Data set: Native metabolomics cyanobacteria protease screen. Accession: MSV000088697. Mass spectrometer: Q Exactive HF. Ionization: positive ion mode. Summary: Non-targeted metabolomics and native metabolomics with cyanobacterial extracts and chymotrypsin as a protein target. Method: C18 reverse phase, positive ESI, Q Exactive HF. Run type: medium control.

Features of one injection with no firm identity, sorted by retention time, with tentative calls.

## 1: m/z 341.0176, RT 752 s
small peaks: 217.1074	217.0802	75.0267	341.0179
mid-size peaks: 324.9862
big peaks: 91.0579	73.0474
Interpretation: Likely metal adduct ion.

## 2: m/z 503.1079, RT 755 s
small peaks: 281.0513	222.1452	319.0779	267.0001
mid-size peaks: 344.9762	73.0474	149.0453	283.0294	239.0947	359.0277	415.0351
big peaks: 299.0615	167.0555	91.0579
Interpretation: Likely siloxane background ion.

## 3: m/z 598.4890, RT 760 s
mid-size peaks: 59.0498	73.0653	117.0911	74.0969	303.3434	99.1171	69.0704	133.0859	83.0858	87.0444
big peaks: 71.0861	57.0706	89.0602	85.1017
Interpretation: Tentatively CCCCCCCCCCCCCCCOCCOCCOCCOCCOCCOCCOCCOCCO or a related isomer (C31H64O9, [M+NH4]+). Class: Organooxygen compounds.
Annotated peaks: 57.0706: C4H9+; 59.0498: C3H7O+; 69.0704: C5H9+; 71.0861: C5H11+; 73.0653: C4H9O+; 83.0858: C6H11+; 85.1017: C6H13+; 87.0444: C4H7O2+; 99.1171: C7H15+; 117.0911: C6H13O2+
Structure candidates for C31H64O9 [M+NH4]+, most likely first: CCCCCCCCCCCCCCCOCCOCCOCCOCCOCCOCCOCCOCCO, p=0.61; something else, p=0.39

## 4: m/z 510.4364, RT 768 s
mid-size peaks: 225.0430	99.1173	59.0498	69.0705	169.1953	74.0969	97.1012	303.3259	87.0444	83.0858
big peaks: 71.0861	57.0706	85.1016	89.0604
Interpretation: Tentatively CCCCCCCCCCCCCCCOCCOCCOCCOCCOCCOCCO or a related isomer (C27H56O7, [M+NH4]+). Class: Organooxygen compounds.
Annotated peaks: 57.0706: C4H9+; 59.0498: C3H7O+; 69.0705: C5H9+; 71.0861: C5H11+; 83.0858: C6H11+; 85.1016: C6H13+; 87.0444: C4H7O2+; 97.1012: C7H13+; 99.1173: C7H15+; 169.1953: C12H25+
Structure candidates for C27H56O7 [M+NH4]+, most likely first: CCCCCCCCCCCCCCCOCCOCCOCCOCCOCCOCCO, p=0.36; CCCCCCCCCCCCOCCOCCOCCOCCOCCOCCOC(C)C, p=0.05; something else, p=0.59

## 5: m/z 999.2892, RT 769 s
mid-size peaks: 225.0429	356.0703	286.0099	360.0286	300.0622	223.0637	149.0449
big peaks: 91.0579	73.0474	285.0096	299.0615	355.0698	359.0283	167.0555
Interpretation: Likely siloxane background ion. A better scan would help confirm this.

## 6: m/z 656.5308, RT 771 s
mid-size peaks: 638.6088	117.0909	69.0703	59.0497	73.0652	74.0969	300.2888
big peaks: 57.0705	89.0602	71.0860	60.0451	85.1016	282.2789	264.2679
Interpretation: Ion formula probably C34H74NO10+.
Annotated peaks: 57.0705: C4H9+; 59.0497: C3H7O+; 69.0703: C5H9+; 71.0860: C5H11+; 73.0652: C4H9O+; 85.1016: C6H13+; 117.0909: C6H13O2+

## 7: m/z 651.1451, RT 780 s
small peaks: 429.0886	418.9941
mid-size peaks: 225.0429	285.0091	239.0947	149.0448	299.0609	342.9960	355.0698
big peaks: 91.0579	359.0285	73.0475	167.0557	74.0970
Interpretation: Likely siloxane background ion.

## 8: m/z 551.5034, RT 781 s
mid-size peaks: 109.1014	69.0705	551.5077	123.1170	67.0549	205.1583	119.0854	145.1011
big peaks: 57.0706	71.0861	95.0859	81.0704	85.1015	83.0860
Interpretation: Ion formula probably C35H67O4+.
Annotated peaks: 57.0706: C4H9+; 67.0549: C5H7+; 69.0705: C5H9+; 71.0861: C5H11+; 81.0704: C6H9+; 83.0860: C6H11+; 85.1015: C6H13+; 95.0859: C7H11+; 109.1014: C8H13+; 119.0854: C9H11+; 123.1170: C9H15+; 145.1011: C11H13+; 551.5077: precursor

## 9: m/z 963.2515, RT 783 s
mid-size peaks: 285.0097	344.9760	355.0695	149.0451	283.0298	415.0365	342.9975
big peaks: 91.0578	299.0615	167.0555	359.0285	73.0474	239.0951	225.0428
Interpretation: Likely siloxane background ion.

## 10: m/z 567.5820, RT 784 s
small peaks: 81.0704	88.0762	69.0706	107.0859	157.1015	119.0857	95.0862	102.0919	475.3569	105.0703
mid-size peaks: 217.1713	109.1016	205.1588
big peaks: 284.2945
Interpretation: Ion formula probably C36H75N2O2+.

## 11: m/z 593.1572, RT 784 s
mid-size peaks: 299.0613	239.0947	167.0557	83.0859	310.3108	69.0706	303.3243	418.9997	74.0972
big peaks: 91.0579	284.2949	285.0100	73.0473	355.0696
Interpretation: Likely siloxane background ion.

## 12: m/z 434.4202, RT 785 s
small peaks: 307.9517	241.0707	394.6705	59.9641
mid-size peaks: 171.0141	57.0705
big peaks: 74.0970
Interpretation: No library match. No formula scored well. Fragments with one fitting formula: 74.0970 C4H12N+, 57.0705 C4H9+.

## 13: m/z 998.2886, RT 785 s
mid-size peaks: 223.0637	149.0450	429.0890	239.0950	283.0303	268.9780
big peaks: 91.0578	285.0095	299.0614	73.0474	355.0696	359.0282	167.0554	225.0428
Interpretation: Likely siloxane background ion.

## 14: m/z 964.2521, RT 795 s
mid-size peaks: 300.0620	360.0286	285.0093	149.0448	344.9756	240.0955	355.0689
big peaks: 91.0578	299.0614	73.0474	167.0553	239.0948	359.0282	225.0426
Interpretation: Likely siloxane background ion.

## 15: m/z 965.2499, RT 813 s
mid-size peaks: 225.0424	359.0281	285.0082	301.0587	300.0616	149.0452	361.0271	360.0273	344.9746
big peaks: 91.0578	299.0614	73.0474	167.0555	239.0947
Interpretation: Likely siloxane background ion.

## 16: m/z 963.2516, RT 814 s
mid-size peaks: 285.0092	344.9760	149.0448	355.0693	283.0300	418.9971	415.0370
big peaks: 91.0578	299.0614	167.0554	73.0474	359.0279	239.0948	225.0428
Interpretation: Likely siloxane background ion.

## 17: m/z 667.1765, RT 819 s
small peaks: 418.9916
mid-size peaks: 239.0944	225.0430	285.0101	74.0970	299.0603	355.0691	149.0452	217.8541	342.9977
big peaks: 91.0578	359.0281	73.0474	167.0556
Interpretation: Likely siloxane background ion.

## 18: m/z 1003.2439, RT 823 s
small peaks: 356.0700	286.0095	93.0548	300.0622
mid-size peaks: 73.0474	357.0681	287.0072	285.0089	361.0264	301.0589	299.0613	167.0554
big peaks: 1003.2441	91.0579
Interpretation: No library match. No formula scored well. Fragments with one fitting formula: 93.0548 C3H9O3+.

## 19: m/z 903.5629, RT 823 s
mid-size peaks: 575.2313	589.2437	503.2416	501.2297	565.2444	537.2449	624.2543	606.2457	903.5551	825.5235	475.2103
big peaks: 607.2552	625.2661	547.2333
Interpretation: Likely formula C55H74N4O7 ([M+H]+, ion C55H75N4O7+).

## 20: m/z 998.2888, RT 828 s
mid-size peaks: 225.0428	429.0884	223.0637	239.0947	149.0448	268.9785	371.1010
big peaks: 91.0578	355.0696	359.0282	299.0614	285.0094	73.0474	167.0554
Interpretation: Likely siloxane background ion.

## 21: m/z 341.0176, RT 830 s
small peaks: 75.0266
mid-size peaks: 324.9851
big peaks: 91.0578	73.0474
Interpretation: Likely metal adduct ion.

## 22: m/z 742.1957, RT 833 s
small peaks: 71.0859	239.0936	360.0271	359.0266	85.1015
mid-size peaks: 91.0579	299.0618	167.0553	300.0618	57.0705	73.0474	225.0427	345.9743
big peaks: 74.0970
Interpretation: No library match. No formula scored well. Fragments with one fitting formula: 85.1015 C6H13+, 74.0970 C4H12N+, 71.0859 C5H11+, 57.0705 C4H9+.

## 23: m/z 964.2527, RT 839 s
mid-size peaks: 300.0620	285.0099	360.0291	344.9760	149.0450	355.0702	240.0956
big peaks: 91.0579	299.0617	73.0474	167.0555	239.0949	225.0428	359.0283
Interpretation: Likely siloxane background ion.

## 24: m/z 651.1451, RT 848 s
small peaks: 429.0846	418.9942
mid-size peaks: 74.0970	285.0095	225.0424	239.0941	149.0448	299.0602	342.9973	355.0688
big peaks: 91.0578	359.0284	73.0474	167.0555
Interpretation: Likely siloxane background ion.

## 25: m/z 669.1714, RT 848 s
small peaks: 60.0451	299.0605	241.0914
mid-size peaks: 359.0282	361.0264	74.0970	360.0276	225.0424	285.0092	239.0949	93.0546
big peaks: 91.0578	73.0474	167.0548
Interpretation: Likely siloxane background ion.

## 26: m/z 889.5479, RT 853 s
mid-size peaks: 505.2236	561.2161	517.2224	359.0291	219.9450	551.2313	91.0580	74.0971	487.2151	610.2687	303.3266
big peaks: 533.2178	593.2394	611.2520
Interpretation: Likely formula C54H72N4O7 ([M+H]+, ion C54H73N4O7+). Class: Tetrapyrroles and derivatives.
Annotated peaks: 74.0971: C4H12N+; 487.2151: C31H27N4O2+; 533.2178: C29H31N3O7+•; 551.2313: C32H31N4O5+; 561.2161: C33H29N4O5+; 611.2520: C34H35N4O7+

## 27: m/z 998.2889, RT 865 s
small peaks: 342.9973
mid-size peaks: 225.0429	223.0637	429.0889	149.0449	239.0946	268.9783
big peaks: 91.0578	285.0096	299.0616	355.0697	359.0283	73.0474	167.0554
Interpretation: Likely siloxane background ion.

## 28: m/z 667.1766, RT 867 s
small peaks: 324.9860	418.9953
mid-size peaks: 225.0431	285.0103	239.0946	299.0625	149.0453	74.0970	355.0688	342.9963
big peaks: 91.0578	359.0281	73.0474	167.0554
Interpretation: Likely siloxane background ion.

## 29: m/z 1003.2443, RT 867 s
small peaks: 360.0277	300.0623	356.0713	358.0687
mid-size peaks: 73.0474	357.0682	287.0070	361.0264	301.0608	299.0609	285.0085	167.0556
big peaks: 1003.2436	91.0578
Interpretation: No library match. No formula scored well.
